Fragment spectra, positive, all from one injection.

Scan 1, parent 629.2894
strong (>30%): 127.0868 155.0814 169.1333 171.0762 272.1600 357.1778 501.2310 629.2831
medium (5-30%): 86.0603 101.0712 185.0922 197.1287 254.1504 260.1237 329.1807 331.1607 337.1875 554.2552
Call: Losses from the precursor: C2H5NO2 to 554.2552. Likely formula C25H40N8O11 ([M+H]+, ion C25H41N8O11+). A better scan would help confirm this. Confidence 0.71. It comes off at 0.5 min.
Structure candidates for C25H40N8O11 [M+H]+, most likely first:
- CC(C)C(NC(=O)C1CCCN1C(=O)CNC(=O)C(CCC(N)=O)NC(=O)C(CC(=O)O)NC(=O)CN)C(=O)NCC(=O)O (in silico) (0.11)
- other (0.89)

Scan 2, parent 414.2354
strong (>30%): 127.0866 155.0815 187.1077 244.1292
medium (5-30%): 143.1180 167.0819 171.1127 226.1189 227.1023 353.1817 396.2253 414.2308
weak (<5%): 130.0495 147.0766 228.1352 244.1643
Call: [M+H]+ of C18H31N5O6; probably CC(N)C(=O)NC(C(=O)NCC(=O)N1CCCC1C(=O)NC(C)C(=O)O)C(C)C or a near isomer. Class: Polypeptides. Confidence 0.73. It comes off at 0.6 min.
Structure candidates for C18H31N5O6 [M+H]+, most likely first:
- CC(N)C(=O)NC(C(=O)NCC(=O)N1CCCC1C(=O)NC(C)C(=O)O)C(C)C (0.73)
- other (0.27)

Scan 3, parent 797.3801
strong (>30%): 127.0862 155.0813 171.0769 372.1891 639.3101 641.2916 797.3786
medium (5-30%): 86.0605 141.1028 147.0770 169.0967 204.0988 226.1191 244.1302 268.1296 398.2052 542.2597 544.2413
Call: Likely formula C33H52N10O13 ([M+H]+, ion C33H53N10O13+). Confidence 0.77. It comes off at 0.6 min.

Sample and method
Mass spectrometer: Q Exactive
Study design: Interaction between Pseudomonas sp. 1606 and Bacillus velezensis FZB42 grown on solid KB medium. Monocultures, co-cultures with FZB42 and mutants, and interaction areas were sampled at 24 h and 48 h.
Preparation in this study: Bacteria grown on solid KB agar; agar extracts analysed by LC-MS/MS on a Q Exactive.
Run type: medium control
Medium: KB agar
Study: Pseud Bac interaction
